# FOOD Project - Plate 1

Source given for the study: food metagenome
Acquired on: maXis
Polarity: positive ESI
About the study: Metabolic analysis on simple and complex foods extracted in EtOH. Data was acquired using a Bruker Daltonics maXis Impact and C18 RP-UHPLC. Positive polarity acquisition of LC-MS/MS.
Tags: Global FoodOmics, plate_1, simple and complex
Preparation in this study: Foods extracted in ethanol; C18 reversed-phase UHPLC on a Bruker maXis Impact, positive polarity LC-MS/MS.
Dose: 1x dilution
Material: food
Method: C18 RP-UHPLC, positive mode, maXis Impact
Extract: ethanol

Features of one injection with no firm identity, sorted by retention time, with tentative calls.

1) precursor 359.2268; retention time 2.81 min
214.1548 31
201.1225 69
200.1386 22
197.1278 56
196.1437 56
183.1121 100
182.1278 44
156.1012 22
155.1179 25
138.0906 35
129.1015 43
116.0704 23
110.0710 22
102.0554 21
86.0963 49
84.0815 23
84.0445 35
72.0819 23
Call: Ion C16H31N4O5+, likely [M+H]+ of C16H30N4O5; structure open. Estimated probability 0.73.
Annotated peaks: 72.0819 C4H10N+ | 84.0445 C4H6NO+ | 84.0815 C5H10N+ | 86.0963 C5H12N+ | 102.0554 C4H8NO2+ | 110.0710 C5H8N3+ | 116.0704 C5H10NO2+ | 138.0906 C8H12NO+ | 155.1179 C8H15N2O+ | 156.1012 C8H14NO2+ | 182.1278 C9H16N3O+ | 183.1121 C9H15N2O2+ | 196.1437 C10H18N3O+ | 197.1278 C10H17N2O2+ | 200.1386 C9H18N3O2+ | 201.1225 C9H17N2O3+ | 214.1548 C10H20N3O2+

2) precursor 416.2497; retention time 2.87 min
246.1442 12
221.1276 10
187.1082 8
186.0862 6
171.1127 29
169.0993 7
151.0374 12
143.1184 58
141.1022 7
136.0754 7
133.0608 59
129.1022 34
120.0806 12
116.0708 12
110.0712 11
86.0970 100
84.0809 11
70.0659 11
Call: Best ion formula, uncertain: C18H34N5O6+. Estimated probability 0.57.
Annotated peaks: 70.0659 C4H8N+ | 84.0809 C5H10N+ | 86.0970 C5H12N+ | 110.0712 C5H8N3+ | 116.0708 C5H10NO2+ | 120.0806 C8H10N+ | 133.0608 C4H9N2O3+ | 136.0754 C8H10NO+ | 141.1022 C7H13N2O+ | 143.1184 C7H15N2O+ | 151.0374 C6H5N3O2+• | 171.1127 C8H15N2O2+ | 186.0862 C7H12N3O3+ | 187.1082 C8H15N2O3+ | 221.1276 C12H17N2O2+ | 246.1442 C10H20N3O4+

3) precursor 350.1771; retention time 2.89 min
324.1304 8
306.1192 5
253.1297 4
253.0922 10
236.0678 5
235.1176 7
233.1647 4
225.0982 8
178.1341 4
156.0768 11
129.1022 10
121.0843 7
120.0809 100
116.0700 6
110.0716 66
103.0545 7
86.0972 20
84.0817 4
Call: By mass alone: 120.0809 C8H10N+, 116.0700 C5H10NO2+, 103.0545 C8H7+, 86.0972 C5H12N+. Commonly read as 120.0809 (phenylalanine immonium), 86.0972 (leucine or isoleucine immonium), though other structures fit.

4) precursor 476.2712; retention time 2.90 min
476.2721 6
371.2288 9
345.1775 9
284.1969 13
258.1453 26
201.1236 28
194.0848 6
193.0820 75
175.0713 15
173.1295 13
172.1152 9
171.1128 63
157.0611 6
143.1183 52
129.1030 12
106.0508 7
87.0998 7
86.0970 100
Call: By mass alone: 86.0970 C5H12N+. Commonly read as 86.0970 (leucine or isoleucine immonium), though other structures fit.

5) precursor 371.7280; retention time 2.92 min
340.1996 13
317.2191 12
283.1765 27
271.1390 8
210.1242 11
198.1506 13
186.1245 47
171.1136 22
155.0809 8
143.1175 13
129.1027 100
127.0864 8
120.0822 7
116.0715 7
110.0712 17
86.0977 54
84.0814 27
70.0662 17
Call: By mass alone: 116.0715 C5H10NO2+, 84.0814 C5H10N+, 70.0662 C4H8N+. Commonly read as 84.0814 (lysine or pipecolate immonium), 70.0662 (proline immonium), though other structures fit.

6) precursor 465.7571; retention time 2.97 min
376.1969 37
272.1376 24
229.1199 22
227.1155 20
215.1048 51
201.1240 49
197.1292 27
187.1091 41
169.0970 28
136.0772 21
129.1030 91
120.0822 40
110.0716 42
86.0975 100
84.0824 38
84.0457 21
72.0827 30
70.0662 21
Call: By mass alone: 86.0975 C5H12N+, 70.0662 C4H8N+. Commonly read as 70.0662 (proline immonium), though other structures fit.

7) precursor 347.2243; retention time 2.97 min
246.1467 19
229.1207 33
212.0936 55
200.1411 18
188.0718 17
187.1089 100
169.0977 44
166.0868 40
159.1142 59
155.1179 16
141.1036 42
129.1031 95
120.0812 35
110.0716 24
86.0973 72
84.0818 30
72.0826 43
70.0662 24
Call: By mass alone: 120.0812 C8H10N+, 86.0973 C5H12N+, 84.0818 C5H10N+, 70.0662 C4H8N+. Commonly read as 120.0812 (phenylalanine immonium), 86.0973 (leucine or isoleucine immonium), 84.0818 (lysine or pipecolate immonium), though other structures fit.

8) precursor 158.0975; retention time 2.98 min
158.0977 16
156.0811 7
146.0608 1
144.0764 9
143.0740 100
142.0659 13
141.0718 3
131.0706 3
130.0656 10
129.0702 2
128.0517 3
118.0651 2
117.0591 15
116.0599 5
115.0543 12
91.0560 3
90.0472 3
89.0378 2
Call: Ion C11H12N+, likely [M+H]+ of C11H11N; structure open. Estimated probability 0.79.
Annotated peaks: 115.0543 C9H7+ (C2H5N lost) | 130.0656 C9H8N+ (C2H4 lost) | 142.0659 C10H8N+ (CH4 lost) | 143.0740 C10H9N+• | 158.0977 precursor

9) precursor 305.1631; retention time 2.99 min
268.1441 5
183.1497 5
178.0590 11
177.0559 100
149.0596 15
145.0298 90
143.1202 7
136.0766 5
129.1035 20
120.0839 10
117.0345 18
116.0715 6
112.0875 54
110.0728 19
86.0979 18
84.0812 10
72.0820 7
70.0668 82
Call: Ion C15H21N4O3+, likely [M+H]+ of C15H20N4O3; structure open.

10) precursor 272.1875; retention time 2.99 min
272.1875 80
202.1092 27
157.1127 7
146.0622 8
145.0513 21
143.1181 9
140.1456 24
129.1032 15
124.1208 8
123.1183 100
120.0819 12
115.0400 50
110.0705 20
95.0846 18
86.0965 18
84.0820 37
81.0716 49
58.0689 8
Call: Mass differences fit C5H8O4 to 140.1456. By mass alone: 86.0965 C5H12N+, 84.0820 C5H10N+. Commonly read as 86.0965 (leucine or isoleucine immonium), 84.0820 (lysine or pipecolate immonium), though other structures fit.

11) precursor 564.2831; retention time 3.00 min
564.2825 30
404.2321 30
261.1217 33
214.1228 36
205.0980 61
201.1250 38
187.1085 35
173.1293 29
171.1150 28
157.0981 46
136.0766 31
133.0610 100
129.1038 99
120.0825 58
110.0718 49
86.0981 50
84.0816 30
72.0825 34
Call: By mass alone: 136.0766 C8H10NO+, 84.0816 C5H10N+. Commonly read as 136.0766 (tyrosine immonium), 84.0816 (lysine or pipecolate immonium), though other structures fit.

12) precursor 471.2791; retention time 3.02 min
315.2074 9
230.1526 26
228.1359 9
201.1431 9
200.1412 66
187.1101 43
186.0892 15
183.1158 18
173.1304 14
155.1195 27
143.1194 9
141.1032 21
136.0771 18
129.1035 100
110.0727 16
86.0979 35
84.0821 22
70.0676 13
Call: By mass alone: 141.1032 C7H13N2O+.

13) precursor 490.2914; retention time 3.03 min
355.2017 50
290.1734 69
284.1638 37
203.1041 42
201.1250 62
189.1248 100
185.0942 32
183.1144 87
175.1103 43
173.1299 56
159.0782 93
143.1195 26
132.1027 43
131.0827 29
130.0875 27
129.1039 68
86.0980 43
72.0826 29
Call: By mass alone: 132.1027 C6H14NO2+.

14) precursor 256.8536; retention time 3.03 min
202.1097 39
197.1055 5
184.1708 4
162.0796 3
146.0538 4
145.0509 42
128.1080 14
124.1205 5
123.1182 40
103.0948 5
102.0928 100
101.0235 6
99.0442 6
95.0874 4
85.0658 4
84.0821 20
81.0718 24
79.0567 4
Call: Not annotated.

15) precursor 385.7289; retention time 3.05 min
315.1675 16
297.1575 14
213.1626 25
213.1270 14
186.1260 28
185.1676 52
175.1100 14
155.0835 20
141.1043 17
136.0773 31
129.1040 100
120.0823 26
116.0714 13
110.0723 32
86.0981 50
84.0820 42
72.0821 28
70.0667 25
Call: By mass alone: 116.0714 C5H10NO2+, 84.0820 C5H10N+. Commonly read as 84.0820 (lysine or pipecolate immonium), though other structures fit.

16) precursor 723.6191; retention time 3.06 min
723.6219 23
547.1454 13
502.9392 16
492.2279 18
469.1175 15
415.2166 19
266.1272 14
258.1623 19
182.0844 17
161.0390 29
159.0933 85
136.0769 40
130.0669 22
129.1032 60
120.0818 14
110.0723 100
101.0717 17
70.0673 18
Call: By mass alone: 136.0769 C8H10NO+, 120.0818 C8H10N+, 101.0717 C4H9N2O+. Commonly read as 136.0769 (tyrosine immonium), though other structures fit.

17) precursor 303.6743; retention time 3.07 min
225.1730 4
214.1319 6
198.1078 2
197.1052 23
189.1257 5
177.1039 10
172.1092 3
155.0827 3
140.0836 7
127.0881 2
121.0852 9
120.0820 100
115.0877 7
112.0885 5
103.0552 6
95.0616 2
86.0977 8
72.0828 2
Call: By mass alone: 103.0552 C8H7+.

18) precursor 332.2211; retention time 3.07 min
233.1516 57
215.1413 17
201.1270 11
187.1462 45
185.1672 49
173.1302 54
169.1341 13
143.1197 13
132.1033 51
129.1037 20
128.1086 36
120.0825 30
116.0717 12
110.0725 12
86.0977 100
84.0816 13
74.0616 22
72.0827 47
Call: Ion C15H30N3O5+, likely [M+H]+ of C15H29N3O5; structure open. Much of the strong signal is not assigned to this ion.

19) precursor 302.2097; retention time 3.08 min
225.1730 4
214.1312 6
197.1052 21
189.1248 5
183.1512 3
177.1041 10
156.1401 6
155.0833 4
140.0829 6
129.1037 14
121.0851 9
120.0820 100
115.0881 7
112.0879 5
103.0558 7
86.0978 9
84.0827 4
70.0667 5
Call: Best ion formula, uncertain: C14H28N3O4+. A better scan would help confirm this. Estimated probability 0.57.
Annotated peaks: 120.0820 C8H10N+ | 189.1248 C8H17N2O3+ | 197.1052 C10H15NO3+•

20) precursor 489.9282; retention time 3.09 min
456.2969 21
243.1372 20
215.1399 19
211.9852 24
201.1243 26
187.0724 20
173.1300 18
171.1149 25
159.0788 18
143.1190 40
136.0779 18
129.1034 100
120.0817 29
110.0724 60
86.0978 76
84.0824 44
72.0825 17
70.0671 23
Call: By mass alone: 143.1190 C7H15N2O+, 120.0817 C8H10N+. Commonly read as 120.0817 (phenylalanine immonium), though other structures fit.

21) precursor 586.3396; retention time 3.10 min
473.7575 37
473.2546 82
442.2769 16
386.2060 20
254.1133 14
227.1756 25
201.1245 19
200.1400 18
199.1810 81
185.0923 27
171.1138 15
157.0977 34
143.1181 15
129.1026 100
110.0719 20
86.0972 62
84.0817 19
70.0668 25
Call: Best ion formula, uncertain: C26H52NO13+. The call may need more than this one scan. Much of the strong signal is not assigned to this ion.

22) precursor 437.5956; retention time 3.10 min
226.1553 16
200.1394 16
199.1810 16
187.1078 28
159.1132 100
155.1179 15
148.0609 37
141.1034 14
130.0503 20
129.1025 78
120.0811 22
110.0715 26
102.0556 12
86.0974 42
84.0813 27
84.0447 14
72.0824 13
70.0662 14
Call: By mass alone: 141.1034 C7H13N2O+, 130.0503 C5H8NO3+, 120.0811 C8H10N+, 102.0556 C4H8NO2+, 86.0974 C5H12N+, 84.0813 C5H10N+, 84.0447 C4H6NO+, 70.0662 C4H8N+. Commonly read as 120.0811 (phenylalanine immonium), 86.0974 (leucine or isoleucine immonium), 84.0813 (lysine or pipecolate immonium), though other structures fit.

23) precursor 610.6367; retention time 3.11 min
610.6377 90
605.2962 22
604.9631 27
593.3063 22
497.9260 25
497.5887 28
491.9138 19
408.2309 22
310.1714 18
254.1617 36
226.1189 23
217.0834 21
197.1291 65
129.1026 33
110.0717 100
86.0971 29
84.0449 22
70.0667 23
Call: By mass alone: 86.0971 C5H12N+, 84.0449 C4H6NO+. Commonly read as 86.0971 (leucine or isoleucine immonium), 84.0449 (glutamate or glutamine fragment), though other structures fit.

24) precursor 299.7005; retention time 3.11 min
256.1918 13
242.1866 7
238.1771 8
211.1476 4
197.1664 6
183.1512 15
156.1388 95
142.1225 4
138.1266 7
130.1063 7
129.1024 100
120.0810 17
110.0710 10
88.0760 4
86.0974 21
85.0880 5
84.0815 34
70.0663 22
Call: By mass alone: 86.0974 C5H12N+, 84.0815 C5H10N+, 70.0663 C4H8N+. Commonly read as 86.0974 (leucine or isoleucine immonium), 84.0815 (lysine or pipecolate immonium), 70.0663 (proline immonium), though other structures fit.

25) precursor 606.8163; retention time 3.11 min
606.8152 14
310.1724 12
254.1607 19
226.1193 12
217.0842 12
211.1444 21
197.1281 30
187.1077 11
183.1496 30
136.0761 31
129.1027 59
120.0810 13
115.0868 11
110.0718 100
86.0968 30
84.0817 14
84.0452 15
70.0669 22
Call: By mass alone: 120.0810 C8H10N+, 115.0868 C5H11N2O+, 86.0968 C5H12N+, 84.0817 C5H10N+, 84.0452 C4H6NO+. Commonly read as 86.0968 (leucine or isoleucine immonium), though other structures fit.
